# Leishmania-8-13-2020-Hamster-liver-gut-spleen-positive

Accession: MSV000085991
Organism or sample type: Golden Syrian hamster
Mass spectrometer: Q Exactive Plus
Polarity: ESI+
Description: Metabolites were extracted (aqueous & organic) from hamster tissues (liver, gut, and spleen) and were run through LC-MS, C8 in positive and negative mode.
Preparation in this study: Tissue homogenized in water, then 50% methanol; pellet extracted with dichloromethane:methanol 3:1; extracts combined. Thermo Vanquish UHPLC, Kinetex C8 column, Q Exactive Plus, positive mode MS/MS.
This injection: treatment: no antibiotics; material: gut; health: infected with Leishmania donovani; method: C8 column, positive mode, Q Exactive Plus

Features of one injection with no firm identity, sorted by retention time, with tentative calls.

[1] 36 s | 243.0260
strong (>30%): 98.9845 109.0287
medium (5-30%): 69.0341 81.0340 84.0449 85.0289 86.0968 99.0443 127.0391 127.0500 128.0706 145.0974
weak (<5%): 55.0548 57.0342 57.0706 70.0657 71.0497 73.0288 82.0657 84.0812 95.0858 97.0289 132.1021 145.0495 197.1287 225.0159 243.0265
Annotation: By mass alone: 127.0500 C5H7N2O2+, 109.0287 C6H5O2+, 85.0289 C4H5O2+, 84.0449 C4H6NO+, 81.0340 C5H5O+, 69.0341 C4H5O+.

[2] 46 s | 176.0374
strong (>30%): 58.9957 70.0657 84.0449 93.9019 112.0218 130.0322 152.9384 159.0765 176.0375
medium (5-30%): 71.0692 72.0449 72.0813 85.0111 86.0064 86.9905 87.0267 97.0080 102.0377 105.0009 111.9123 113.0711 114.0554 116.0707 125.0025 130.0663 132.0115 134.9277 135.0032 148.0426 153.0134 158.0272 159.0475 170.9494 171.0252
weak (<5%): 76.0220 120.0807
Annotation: The ion is C6H10NO3S+. Estimated probability 0.99.
Fragment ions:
176.0375: C6H10NO3S+ precursor
158.0272: C6H8NO2S+ (H2O lost)
148.0426: C5H10NO2S+ (CO lost)
132.0115: C4H6NO2S+ (C2H4O lost)
130.0322: C5H8NOS+ (CH2O2 lost)
116.0707: C5H10NO2+ (COS lost)
114.0554: C5H8NO2+ (CH2OS lost)
112.0218: C5H6NS+ (CH2O2 + H2O lost)
105.0009: C3H5O2S+ (C3H5NO lost)
102.0377: C4H8NS+ (C2H2O3 lost)
87.0267: C4H7S+ (C2H3NO3 lost)
86.9905: C3H3OS+ (C3H7NO2 lost)
86.0064: C3H4NS+ (C3H6O3 lost)
85.0111: C4H5S+ (C2H5NO3 lost)
84.0449: C4H6NO+ (C2H4O2S lost)
76.0220: C2H6NS+
72.0813: C4H10N+
72.0449: C3H6NO+
70.0657: C4H8N+
58.9957: C2H3S+
Structure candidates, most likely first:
2-acetyl-1,3-thiazolidine-4-carboxylic acid, CC(=O)C1NC(C(=O)O)CS1 as [M+H]+ (12%)
Lactoylcysteine, CC(O)C(=O)NC(CS)C(=O)O as [M+H-H2O]+ (3%)
something else (85%)

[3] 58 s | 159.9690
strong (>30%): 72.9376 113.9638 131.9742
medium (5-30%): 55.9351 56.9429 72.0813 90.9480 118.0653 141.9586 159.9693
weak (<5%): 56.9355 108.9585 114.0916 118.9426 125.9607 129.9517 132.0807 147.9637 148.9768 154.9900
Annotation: Reads as inorganic or metal-containing ion. Estimated probability 0.80.

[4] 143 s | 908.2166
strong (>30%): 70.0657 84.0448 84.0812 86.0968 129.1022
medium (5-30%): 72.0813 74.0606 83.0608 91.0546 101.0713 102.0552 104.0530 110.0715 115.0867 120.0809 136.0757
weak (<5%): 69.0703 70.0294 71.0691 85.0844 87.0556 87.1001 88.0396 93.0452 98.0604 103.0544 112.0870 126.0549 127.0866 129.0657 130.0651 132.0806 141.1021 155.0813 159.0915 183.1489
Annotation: By mass alone: 120.0809 C8H10N+, 115.0867 C5H11N2O+, 110.0715 C5H8N3+, 102.0552 C4H8NO2+, 101.0713 C4H9N2O+, 91.0546 C7H7+, 86.0968 C5H12N+, 84.0812 C5H10N+, 84.0448 C4H6NO+, 83.0608 C4H7N2+, 74.0606 C3H8NO+, 72.0813 C4H10N+, 70.0657 C4H8N+. Often a marker: 120.0809 (phenylalanine immonium), 110.0715 (histidine immonium), 86.0968 (leucine or isoleucine immonium); isomers are possible.

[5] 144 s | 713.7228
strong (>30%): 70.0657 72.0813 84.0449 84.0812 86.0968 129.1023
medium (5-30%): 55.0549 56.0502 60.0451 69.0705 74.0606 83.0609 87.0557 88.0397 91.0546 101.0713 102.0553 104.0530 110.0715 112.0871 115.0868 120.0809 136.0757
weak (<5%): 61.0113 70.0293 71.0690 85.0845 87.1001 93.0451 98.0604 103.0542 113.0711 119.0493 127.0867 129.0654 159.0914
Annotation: By mass alone: 120.0809 C8H10N+, 115.0868 C5H11N2O+, 112.0871 C5H10N3+, 110.0715 C5H8N3+, 102.0553 C4H8NO2+, 101.0713 C4H9N2O+, 91.0546 C7H7+, 88.0397 C3H6NO2+, 87.0557 C3H7N2O+, 86.0968 C5H12N+, 84.0812 C5H10N+, 84.0449 C4H6NO+, 83.0609 C4H7N2+, 74.0606 C3H8NO+, 72.0813 C4H10N+, 70.0657 C4H8N+, 69.0705 C5H9+, 60.0451 C2H6NO+, 56.0502 C3H6N+, 55.0549 C4H7+. Often a marker: 120.0809 (phenylalanine immonium), 110.0715 (histidine immonium), 86.0968 (leucine or isoleucine immonium); isomers are possible.

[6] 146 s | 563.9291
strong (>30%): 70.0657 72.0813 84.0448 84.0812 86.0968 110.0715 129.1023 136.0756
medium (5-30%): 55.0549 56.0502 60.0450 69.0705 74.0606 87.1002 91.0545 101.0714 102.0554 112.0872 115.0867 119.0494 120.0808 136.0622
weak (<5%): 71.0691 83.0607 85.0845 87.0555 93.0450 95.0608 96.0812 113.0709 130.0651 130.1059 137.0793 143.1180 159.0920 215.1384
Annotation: By mass alone: 120.0808 C8H10N+, 115.0867 C5H11N2O+, 112.0872 C5H10N3+, 110.0715 C5H8N3+, 102.0554 C4H8NO2+, 101.0714 C4H9N2O+, 91.0545 C7H7+, 86.0968 C5H12N+, 84.0812 C5H10N+, 84.0448 C4H6NO+, 74.0606 C3H8NO+, 72.0813 C4H10N+, 70.0657 C4H8N+, 69.0705 C5H9+, 60.0450 C2H6NO+, 56.0502 C3H6N+, 55.0549 C4H7+. Often a marker: 120.0808 (phenylalanine immonium), 110.0715 (histidine immonium), 84.0812 (lysine or pipecolate immonium); isomers are possible.

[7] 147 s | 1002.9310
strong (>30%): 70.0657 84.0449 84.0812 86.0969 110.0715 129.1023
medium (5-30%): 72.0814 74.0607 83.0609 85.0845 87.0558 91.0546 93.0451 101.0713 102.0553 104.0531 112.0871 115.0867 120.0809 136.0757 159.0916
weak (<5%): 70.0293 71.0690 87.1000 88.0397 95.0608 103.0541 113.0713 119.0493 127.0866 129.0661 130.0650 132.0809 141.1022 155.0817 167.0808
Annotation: By mass alone: 159.0916 C10H11N2+, 120.0809 C8H10N+, 115.0867 C5H11N2O+, 112.0871 C5H10N3+, 110.0715 C5H8N3+, 102.0553 C4H8NO2+, 101.0713 C4H9N2O+, 93.0451 C5H5N2+, 91.0546 C7H7+, 87.0558 C3H7N2O+, 86.0969 C5H12N+, 84.0812 C5H10N+, 84.0449 C4H6NO+, 83.0609 C4H7N2+, 74.0607 C3H8NO+, 72.0814 C4H10N+, 70.0657 C4H8N+. Often a marker: 120.0809 (phenylalanine immonium), 110.0715 (histidine immonium), 86.0969 (leucine or isoleucine immonium); isomers are possible.

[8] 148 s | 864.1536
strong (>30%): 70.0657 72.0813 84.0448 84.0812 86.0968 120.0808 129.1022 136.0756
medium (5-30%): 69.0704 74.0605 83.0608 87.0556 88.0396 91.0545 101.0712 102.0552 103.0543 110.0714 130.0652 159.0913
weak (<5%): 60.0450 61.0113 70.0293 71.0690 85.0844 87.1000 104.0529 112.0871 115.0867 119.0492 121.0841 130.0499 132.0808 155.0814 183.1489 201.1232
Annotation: By mass alone: 159.0913 C10H11N2+, 130.0652 C9H8N+, 120.0808 C8H10N+, 110.0714 C5H8N3+, 103.0543 C8H7+, 102.0552 C4H8NO2+, 101.0712 C4H9N2O+, 91.0545 C7H7+, 88.0396 C3H6NO2+, 87.0556 C3H7N2O+, 86.0968 C5H12N+, 84.0812 C5H10N+, 84.0448 C4H6NO+, 83.0608 C4H7N2+, 74.0605 C3H8NO+, 72.0813 C4H10N+, 70.0657 C4H8N+, 69.0704 C5H9+. Often a marker: 120.0808 (phenylalanine immonium), 110.0714 (histidine immonium), 86.0968 (leucine or isoleucine immonium); isomers are possible.

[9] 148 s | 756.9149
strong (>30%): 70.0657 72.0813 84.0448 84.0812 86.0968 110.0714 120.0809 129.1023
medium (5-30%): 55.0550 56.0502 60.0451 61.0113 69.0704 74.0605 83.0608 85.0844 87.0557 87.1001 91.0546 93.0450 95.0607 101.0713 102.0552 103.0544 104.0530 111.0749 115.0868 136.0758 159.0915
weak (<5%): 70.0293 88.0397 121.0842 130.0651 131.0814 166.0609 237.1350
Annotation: By mass alone: 159.0915 C10H11N2+, 120.0809 C8H10N+, 115.0868 C5H11N2O+, 110.0714 C5H8N3+, 103.0544 C8H7+, 102.0552 C4H8NO2+, 101.0713 C4H9N2O+, 95.0607 C5H7N2+, 93.0450 C5H5N2+, 91.0546 C7H7+, 87.0557 C3H7N2O+, 86.0968 C5H12N+, 84.0812 C5H10N+, 84.0448 C4H6NO+, 83.0608 C4H7N2+, 74.0605 C3H8NO+, 72.0813 C4H10N+, 70.0657 C4H8N+, 69.0704 C5H9+, 60.0451 C2H6NO+, 56.0502 C3H6N+, 55.0550 C4H7+. Often a marker: 120.0809 (phenylalanine immonium), 110.0714 (histidine immonium), 86.0968 (leucine or isoleucine immonium); isomers are possible.

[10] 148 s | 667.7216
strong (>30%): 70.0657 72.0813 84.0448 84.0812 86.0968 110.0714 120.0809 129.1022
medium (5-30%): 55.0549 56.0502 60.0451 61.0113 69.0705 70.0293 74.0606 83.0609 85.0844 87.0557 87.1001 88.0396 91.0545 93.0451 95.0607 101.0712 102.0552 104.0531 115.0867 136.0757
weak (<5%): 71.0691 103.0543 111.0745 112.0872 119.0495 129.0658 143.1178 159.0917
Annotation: By mass alone: 120.0809 C8H10N+, 115.0867 C5H11N2O+, 110.0714 C5H8N3+, 102.0552 C4H8NO2+, 101.0712 C4H9N2O+, 95.0607 C5H7N2+, 93.0451 C5H5N2+, 91.0545 C7H7+, 88.0396 C3H6NO2+, 87.0557 C3H7N2O+, 86.0968 C5H12N+, 84.0812 C5H10N+, 84.0448 C4H6NO+, 83.0609 C4H7N2+, 74.0606 C3H8NO+, 72.0813 C4H10N+, 70.0657 C4H8N+, 70.0293 C3H4NO+, 69.0705 C5H9+, 60.0451 C2H6NO+, 56.0502 C3H6N+, 55.0549 C4H7+. Often a marker: 120.0809 (phenylalanine immonium), 110.0714 (histidine immonium), 86.0968 (leucine or isoleucine immonium); isomers are possible.

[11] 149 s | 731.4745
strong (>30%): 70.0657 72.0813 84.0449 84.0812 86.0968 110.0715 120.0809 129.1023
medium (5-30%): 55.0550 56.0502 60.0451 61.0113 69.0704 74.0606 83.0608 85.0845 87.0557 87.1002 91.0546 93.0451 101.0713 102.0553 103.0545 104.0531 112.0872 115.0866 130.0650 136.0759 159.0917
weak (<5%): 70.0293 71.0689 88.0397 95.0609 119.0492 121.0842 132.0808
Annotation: By mass alone: 159.0917 C10H11N2+, 130.0650 C9H8N+, 120.0809 C8H10N+, 115.0866 C5H11N2O+, 110.0715 C5H8N3+, 103.0545 C8H7+, 102.0553 C4H8NO2+, 101.0713 C4H9N2O+, 93.0451 C5H5N2+, 91.0546 C7H7+, 87.0557 C3H7N2O+, 86.0968 C5H12N+, 84.0812 C5H10N+, 84.0449 C4H6NO+, 83.0608 C4H7N2+, 74.0606 C3H8NO+, 72.0813 C4H10N+, 70.0657 C4H8N+, 69.0704 C5H9+, 60.0451 C2H6NO+, 56.0502 C3H6N+, 55.0550 C4H7+. Often a marker: 120.0809 (phenylalanine immonium), 110.0715 (histidine immonium), 86.0968 (leucine or isoleucine immonium); isomers are possible.

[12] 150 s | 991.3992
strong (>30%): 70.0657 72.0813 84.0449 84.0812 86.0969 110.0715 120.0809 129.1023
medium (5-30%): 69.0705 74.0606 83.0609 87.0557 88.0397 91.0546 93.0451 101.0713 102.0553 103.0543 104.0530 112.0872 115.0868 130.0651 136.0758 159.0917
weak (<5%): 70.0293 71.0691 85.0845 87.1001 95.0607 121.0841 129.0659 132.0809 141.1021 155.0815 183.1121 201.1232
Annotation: By mass alone: 159.0917 C10H11N2+, 130.0651 C9H8N+, 120.0809 C8H10N+, 115.0868 C5H11N2O+, 112.0872 C5H10N3+, 110.0715 C5H8N3+, 103.0543 C8H7+, 102.0553 C4H8NO2+, 101.0713 C4H9N2O+, 93.0451 C5H5N2+, 91.0546 C7H7+, 88.0397 C3H6NO2+, 87.0557 C3H7N2O+, 86.0969 C5H12N+, 84.0812 C5H10N+, 84.0449 C4H6NO+, 83.0609 C4H7N2+, 74.0606 C3H8NO+, 72.0813 C4H10N+, 70.0657 C4H8N+, 69.0705 C5H9+. Often a marker: 120.0809 (phenylalanine immonium), 110.0715 (histidine immonium), 86.0969 (leucine or isoleucine immonium); isomers are possible.

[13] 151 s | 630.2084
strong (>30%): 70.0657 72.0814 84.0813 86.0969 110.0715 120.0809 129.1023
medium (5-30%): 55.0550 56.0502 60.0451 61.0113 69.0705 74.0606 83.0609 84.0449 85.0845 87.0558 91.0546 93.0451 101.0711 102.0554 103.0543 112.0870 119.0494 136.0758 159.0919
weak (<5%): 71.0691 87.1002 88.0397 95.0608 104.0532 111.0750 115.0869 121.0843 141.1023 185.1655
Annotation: By mass alone: 159.0919 C10H11N2+, 120.0809 C8H10N+, 112.0870 C5H10N3+, 110.0715 C5H8N3+, 103.0543 C8H7+, 102.0554 C4H8NO2+, 101.0711 C4H9N2O+, 93.0451 C5H5N2+, 91.0546 C7H7+, 87.0558 C3H7N2O+, 86.0969 C5H12N+, 84.0813 C5H10N+, 84.0449 C4H6NO+, 83.0609 C4H7N2+, 74.0606 C3H8NO+, 72.0814 C4H10N+, 70.0657 C4H8N+, 69.0705 C5H9+, 60.0451 C2H6NO+, 56.0502 C3H6N+, 55.0550 C4H7+. Often a marker: 120.0809 (phenylalanine immonium), 110.0715 (histidine immonium), 86.0969 (leucine or isoleucine immonium); isomers are possible. Ranked ion formulas (unconfirmed): C21H36N5O17+ (98% of fragment height).

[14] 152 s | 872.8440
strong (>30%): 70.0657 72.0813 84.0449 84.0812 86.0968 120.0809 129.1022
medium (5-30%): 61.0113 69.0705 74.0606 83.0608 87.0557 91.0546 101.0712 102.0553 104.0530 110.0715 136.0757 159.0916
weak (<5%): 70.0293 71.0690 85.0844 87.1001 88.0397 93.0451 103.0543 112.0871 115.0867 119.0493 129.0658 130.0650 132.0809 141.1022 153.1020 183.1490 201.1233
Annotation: By mass alone: 159.0916 C10H11N2+, 120.0809 C8H10N+, 110.0715 C5H8N3+, 102.0553 C4H8NO2+, 101.0712 C4H9N2O+, 91.0546 C7H7+, 87.0557 C3H7N2O+, 86.0968 C5H12N+, 84.0812 C5H10N+, 84.0449 C4H6NO+, 83.0608 C4H7N2+, 74.0606 C3H8NO+, 72.0813 C4H10N+, 70.0657 C4H8N+, 69.0705 C5H9+. Often a marker: 120.0809 (phenylalanine immonium), 110.0715 (histidine immonium), 86.0968 (leucine or isoleucine immonium); isomers are possible.

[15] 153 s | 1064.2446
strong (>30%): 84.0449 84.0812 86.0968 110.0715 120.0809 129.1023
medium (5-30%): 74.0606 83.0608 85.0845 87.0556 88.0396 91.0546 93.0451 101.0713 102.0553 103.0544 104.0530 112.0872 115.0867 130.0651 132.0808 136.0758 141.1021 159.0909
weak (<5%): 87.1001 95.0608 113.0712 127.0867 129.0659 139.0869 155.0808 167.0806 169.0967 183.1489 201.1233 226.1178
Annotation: By mass alone: 132.0808 C9H10N+, 130.0651 C9H8N+, 120.0809 C8H10N+, 115.0867 C5H11N2O+, 112.0872 C5H10N3+, 110.0715 C5H8N3+, 103.0544 C8H7+, 102.0553 C4H8NO2+, 101.0713 C4H9N2O+, 93.0451 C5H5N2+, 91.0546 C7H7+, 88.0396 C3H6NO2+, 87.0556 C3H7N2O+, 86.0968 C5H12N+, 84.0812 C5H10N+, 84.0449 C4H6NO+, 83.0608 C4H7N2+, 74.0606 C3H8NO+. Often a marker: 120.0809 (phenylalanine immonium), 110.0715 (histidine immonium), 86.0968 (leucine or isoleucine immonium); isomers are possible.
